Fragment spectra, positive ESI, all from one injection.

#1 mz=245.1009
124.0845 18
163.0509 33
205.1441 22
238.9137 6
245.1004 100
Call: Ion formula probably C10H14N4NaO2+. Retention time: 456 s.
Annotated peaks: 245.1004 = C10H14N4NaO2+ (precursor); 163.0509 = C8H7N2O2+ (C2H7N2Na lost); 124.0845 = C4H11N3Na+
Structure candidates for C10H14N4O2 [M+Na]+, most likely first: 3-Isobutyl-1-methylxanthine, CC(C)Cn1c(=O)n(C)c(=O)c2[nH]cnc21 0.14; none of these 0.86

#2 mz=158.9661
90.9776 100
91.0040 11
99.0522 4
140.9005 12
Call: Reads as salt cluster ion (C2H2O4Na3+). This scan alone may not settle the call. Retention time: 591 s.

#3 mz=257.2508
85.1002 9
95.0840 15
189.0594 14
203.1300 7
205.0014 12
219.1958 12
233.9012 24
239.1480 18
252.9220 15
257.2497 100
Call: Ion formula probably C16H33O2+. This scan alone may not settle the call. Retention time: 458 s.

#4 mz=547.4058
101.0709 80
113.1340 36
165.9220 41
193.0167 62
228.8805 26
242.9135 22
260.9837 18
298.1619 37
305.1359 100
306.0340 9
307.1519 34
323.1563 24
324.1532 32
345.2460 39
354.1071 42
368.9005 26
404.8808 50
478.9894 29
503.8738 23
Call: Ion formula probably C33H55O6+. This scan alone may not settle the call. Some main peaks are unassigned, so the spectrum may be mixed. Retention time: 585 s.

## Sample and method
Acquired on: maXis
Method: C18 reverse phase, ESI positive, maXis
Run type: blank
Dataset: Shiseido skin samples
